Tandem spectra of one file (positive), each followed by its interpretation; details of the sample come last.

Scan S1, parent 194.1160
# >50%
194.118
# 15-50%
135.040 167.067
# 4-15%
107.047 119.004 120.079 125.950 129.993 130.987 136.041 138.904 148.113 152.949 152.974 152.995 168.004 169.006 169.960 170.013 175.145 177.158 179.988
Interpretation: Best ion formula, uncertain: C11H16NO2+. This scan alone may not settle the call. Retention 449 s.

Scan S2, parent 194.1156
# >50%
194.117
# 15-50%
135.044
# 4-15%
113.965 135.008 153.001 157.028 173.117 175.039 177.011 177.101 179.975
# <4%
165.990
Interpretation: Best ion formula, uncertain: C11H16NO2+. This scan alone may not settle the call. Retention 416 s.

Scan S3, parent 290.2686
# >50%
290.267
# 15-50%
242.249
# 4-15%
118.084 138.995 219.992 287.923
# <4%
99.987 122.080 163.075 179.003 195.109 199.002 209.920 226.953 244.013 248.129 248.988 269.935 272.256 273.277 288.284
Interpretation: Best ion formula, uncertain: C16H36NO3+. Retention 412 s.

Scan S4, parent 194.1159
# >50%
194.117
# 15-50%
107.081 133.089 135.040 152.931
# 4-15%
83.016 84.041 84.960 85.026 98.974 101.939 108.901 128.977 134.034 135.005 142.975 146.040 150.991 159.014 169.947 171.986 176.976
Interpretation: Composition C11H16NO2+; not identified further. This scan alone may not settle the call. Some main peaks are unassigned, so the spectrum may be mixed. Retention 473 s.

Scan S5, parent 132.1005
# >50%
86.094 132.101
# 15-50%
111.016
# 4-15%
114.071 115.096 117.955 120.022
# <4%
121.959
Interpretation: Mass differences fit CH2O2 to 86.094. No formula scored well. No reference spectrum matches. Retention 478 s.

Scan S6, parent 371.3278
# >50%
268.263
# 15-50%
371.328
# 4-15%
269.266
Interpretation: Best ion formula, uncertain: C21H43N2O3+. This scan alone may not settle the call. Estimated probability 0.81. Retention 452 s.
Fragment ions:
  371.328 C21H43N2O3+ precursor
  268.263 C17H34NO+ (C4H9NO2 lost)

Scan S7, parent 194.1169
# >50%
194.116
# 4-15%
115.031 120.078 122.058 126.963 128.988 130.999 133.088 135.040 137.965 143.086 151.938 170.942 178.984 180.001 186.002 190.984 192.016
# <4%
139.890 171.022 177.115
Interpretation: Best ion formula, uncertain: C11H16NO2+. Retention 448 s.

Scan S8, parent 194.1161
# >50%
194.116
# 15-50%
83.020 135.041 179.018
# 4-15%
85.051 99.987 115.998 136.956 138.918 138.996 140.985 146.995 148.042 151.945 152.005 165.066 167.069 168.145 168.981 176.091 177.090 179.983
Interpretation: Composition C11H16NO2+; not identified further. This scan alone may not settle the call. Retention 450 s.

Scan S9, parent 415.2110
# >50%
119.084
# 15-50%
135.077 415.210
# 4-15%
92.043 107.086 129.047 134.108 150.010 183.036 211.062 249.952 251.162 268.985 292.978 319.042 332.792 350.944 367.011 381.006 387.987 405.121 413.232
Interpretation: Likely formula C24H30O6 ([M+H]+, ion C24H31O6+). This scan alone may not settle the call. Estimated probability 0.73. Retention 451 s.
Fragment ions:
  415.210 C24H31O6+ precursor
  251.162 C15H23O3+ (C9H8O3 lost)
  119.084 C9H11+
  107.086 C8H11+

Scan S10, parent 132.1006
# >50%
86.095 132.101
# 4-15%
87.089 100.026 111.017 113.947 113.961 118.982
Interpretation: [M+H]+ of C6H13NO2; a weak lead is Leucine, CC(C)CC(N)C(=O)O or something close to it. Likely class: Carboxylic acids and derivatives. This scan alone may not settle the call. Estimated probability 0.58. Retention 411 s.
Chance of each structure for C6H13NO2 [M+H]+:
  Leucine, CC(C)CC(N)C(=O)O (0.58)
  Isoleucine, CCC(C)C(N)C(=O)O (0.04)
  none of these (0.38)
Fragment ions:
  132.101 C6H14NO2+ precursor
  86.095 C5H12N+ (CH2O2 lost)

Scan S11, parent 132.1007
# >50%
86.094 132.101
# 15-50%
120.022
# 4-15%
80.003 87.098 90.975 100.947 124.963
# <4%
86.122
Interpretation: Composition C6H14NO2+; not identified further. This scan alone may not settle the call. Retention 410 s.

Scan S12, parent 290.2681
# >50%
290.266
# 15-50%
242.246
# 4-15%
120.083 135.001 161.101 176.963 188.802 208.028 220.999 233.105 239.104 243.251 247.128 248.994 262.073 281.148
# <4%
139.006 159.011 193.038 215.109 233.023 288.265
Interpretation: Best ion formula, uncertain: C16H36NO3+. Retention 413 s.

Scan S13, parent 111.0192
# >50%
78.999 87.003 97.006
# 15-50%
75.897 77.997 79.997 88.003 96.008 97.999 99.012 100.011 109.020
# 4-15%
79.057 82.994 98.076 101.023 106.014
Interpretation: No formula scored well. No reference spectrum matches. Retention 485 s.

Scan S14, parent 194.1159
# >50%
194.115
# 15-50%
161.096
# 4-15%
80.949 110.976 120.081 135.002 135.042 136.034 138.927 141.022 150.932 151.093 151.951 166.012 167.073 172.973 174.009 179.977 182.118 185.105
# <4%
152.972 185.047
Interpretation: Best ion formula, uncertain: C11H16NO2+. This scan alone may not settle the call. Retention 414 s.

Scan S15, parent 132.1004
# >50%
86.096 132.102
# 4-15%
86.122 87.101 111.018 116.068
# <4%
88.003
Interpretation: Mass differences fit CH2O2 to 86.096. No formula scored well. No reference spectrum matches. Retention 445 s.

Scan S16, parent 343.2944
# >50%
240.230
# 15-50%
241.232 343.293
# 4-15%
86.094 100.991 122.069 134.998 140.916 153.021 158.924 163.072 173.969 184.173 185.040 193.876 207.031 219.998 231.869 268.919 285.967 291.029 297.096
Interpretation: Best ion formula, uncertain: C19H39N2O3+. Likely class: Carboxylic acids and derivatives. Estimated probability 0.89. Retention 406 s.
Fragment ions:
  343.293 C19H39N2O3+ precursor
  240.230 C15H30NO+ (C4H9NO2 lost)

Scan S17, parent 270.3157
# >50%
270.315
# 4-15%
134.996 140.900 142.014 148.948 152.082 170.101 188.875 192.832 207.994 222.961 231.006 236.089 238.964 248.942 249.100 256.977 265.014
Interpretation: Best ion formula, uncertain: C18H40N+. Retention 477 s.

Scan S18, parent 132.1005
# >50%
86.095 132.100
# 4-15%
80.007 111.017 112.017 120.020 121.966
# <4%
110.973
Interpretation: Mass differences fit CH2O2 to 86.095. No formula scored well. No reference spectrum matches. Retention 477 s.

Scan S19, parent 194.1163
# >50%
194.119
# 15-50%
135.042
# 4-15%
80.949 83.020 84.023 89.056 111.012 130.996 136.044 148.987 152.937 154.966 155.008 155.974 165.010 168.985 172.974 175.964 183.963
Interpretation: Best ion formula, uncertain: C11H16NO2+. This scan alone may not settle the call. Retention 481 s.

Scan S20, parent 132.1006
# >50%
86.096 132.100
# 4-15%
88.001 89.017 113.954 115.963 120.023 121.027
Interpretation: Mass differences fit CH2O2 to 86.096. No formula scored well. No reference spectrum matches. Retention 444 s.

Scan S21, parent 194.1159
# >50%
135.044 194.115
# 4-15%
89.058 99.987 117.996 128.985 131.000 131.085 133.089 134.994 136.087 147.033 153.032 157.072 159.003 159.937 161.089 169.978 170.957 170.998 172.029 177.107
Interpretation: Best ion formula, uncertain: C11H16NO2+. This scan alone may not settle the call. Retention 417 s.

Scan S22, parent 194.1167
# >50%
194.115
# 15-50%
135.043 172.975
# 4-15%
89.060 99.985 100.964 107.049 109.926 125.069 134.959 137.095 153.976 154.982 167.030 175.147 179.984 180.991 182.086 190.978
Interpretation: Mass differences fit C3H9N to 135.043. No formula scored well. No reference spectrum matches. Retention 482 s.

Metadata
Instrument: maXis
Run type: blank
Dataset: CalTech murine model autism study
Tags: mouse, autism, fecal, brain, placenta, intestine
